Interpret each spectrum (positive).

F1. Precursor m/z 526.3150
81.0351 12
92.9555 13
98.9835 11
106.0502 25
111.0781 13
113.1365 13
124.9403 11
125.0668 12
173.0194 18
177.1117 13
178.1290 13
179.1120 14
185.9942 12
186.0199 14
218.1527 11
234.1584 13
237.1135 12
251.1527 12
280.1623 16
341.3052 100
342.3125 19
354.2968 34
Tentatively the lipid LPS 18:0 (C24H48NO9P, [M+H]+). tR 433 s.
Peak assignments: 98.9835 H4O4P+ | 106.0502 C3H8NO3+ | 177.1117 C8H17O4+ | 185.9942 C6H5NO4P+ | 218.1527 C14H20NO+ | 237.1135 C13H17O4+ | 341.3052 C21H41O3+

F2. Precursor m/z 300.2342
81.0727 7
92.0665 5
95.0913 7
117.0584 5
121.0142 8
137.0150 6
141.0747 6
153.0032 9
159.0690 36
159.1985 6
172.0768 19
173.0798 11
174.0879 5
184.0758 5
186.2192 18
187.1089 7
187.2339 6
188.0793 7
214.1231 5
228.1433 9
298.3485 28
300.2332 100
The ion is C20H30NO+. This scan alone may not settle the call. tR 434 s.

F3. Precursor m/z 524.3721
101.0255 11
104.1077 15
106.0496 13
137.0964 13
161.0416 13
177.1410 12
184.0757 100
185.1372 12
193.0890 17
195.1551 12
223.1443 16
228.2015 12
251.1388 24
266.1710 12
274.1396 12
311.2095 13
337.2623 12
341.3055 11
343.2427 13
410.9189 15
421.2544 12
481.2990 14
Best ion formula, uncertain: C26H55NO7P+. tR 437 s.
Peak assignments: 104.1077 C5H14NO+ | 106.0496 C3H8NO3+ | 137.0964 C9H13O+ | 184.0757 C12H10NO+ | 223.1443 C10H24O3P+ | 251.1388 C11H24O4P+ | 274.1396 C9H25NO6P+ | 341.3055 C21H41O3+

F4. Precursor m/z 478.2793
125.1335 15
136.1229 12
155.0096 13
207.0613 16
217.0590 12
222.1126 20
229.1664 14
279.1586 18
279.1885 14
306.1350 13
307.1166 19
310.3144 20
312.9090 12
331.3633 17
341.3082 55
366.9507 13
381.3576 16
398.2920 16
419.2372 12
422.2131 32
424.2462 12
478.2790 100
Neutral losses: 3 H2O to 424.2462. By mass alone: 125.1335 C9H17+. Formula: undetermined. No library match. tR 438 s.

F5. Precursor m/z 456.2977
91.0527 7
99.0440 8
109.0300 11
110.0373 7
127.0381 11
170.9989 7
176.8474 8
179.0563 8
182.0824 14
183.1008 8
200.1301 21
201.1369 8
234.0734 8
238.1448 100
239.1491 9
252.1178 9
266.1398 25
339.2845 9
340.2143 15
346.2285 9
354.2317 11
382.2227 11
Best ion formula, uncertain: C24H42NO7+. This spectrum alone may not be enough to confirm it. tR 438 s.
Peak assignments: 99.0440 C5H7O2+ | 127.0381 C6H7O3+ | 179.0563 C6H11O6+ | 182.0824 C9H12NO3+ | 183.1008 C10H15O3+ | 238.1448 C13H20NO3+ | 266.1398 C14H20NO4+ | 340.2143 C18H30NO5+ | 382.2227 C20H32NO6+

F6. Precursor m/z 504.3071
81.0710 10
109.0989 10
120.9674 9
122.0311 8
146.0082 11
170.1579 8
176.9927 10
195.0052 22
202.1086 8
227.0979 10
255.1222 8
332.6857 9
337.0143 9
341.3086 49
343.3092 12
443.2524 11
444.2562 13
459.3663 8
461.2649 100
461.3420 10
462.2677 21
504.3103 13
Probably LPE 18:0, C23H48NO7P, as [M+Na]+. tR 440 s.
Peak assignments: 81.0710 C6H9+ | 120.9674 C2H2O4P+ | 176.9927 C3H7NaO5P+ | 202.1086 C9H16NO4+ | 443.2524 C21H41NaO6P+ | 461.2649 C21H43NaO7P+ | 504.3103 C23H48NNaO7P+ (precursor)

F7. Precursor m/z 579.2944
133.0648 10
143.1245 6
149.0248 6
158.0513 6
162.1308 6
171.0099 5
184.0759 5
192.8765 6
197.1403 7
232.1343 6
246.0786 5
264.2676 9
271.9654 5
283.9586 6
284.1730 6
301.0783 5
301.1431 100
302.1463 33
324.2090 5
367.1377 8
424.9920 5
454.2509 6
Best ion formula, uncertain: C32H44NaO8+. This scan alone may not settle the call. tR 440 s.
Peak assignments: 133.0648 C9H9O+

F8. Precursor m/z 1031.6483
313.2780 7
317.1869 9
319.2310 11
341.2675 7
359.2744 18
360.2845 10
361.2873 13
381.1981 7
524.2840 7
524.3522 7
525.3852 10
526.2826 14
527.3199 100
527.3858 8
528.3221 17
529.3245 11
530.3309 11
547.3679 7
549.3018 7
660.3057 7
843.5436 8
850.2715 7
Best ion formula, uncertain: C52H96NaO18+. This scan alone may not settle the call. Some main peaks are unassigned, so the spectrum may be mixed. tR 446 s.

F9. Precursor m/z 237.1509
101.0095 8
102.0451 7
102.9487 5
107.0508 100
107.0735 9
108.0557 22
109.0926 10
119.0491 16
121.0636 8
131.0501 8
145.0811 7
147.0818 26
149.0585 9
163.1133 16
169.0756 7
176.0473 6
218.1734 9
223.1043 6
The ion is C14H21O3+. This scan alone may not settle the call. Some main peaks are unassigned, so the spectrum may be mixed. tR 449 s.

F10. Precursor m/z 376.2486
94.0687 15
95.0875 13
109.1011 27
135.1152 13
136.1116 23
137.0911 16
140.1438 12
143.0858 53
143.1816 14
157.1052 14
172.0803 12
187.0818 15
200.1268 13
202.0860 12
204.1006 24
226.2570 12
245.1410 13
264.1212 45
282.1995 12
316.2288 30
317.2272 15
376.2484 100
Best ion formula, uncertain: C22H34NO4+. tR 473 s.
Peak assignments: 109.1011 C8H13+ | 136.1116 C9H14N+ | 140.1438 C9H18N+ | 143.0858 C11H11+ | 200.1268 C10H18NO3+ | 202.0860 C12H12NO2+ | 204.1006 C12H14NO2+ | 264.1212 C14H18NO4+ | 316.2288 C20H30NO2+ | 376.2484 C22H34NO4+ (precursor)

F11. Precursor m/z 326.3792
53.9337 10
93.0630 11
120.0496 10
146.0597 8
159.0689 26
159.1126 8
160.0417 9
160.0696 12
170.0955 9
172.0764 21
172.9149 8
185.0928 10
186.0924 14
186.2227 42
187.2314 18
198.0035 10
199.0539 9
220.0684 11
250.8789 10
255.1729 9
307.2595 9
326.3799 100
Best ion formula, uncertain: C22H48N+. tR 477 s.

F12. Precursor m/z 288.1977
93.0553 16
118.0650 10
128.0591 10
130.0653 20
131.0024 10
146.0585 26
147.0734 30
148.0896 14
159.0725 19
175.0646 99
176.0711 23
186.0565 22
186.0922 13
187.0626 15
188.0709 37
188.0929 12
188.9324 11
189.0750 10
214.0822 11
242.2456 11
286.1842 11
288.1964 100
Best ion formula, uncertain: C18H26NO2+. Some main peaks are unassigned, so the spectrum may be mixed. tR 478 s.

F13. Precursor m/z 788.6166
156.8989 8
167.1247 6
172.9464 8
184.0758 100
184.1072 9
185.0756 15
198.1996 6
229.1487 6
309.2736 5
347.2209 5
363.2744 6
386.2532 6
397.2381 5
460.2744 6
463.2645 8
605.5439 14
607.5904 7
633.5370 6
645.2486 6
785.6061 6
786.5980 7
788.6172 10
Probably PC 36:1, C44H86NO8P, as [M+H]+. tR 480 s.
Peak assignments: 184.0758 C12H10NO+ | 347.2209 C21H31O4+ | 788.6172 C44H87NO8P+ (precursor)

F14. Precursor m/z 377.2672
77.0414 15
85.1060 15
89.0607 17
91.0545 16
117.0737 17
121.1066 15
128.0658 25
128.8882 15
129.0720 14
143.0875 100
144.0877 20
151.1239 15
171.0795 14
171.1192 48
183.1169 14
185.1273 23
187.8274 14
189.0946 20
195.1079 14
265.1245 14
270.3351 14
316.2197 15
Best ion formula, uncertain: C23H37O4+. This scan alone may not settle the call. Some main peaks are unassigned, so the spectrum may be mixed. tR 480 s.

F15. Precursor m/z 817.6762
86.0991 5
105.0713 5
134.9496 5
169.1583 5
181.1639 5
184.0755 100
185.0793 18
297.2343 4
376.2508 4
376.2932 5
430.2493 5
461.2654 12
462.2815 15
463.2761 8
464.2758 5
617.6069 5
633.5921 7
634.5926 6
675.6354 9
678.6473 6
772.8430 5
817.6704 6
Best ion formula, uncertain: C46H94N2O7P+. tR 481 s.
Peak assignments: 169.1583 C11H21O+ | 184.0755 C12H10NO+ | 464.2758 C22H43NO7P+ | 817.6704 C46H94N2O7P+ (precursor)

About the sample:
Species named by the depositors: Homo sapiens
Acquired on: maXis
Preparation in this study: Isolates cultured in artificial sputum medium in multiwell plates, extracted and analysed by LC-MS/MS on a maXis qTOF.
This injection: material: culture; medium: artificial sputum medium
Project: CF Strains ASM Media
MassIVE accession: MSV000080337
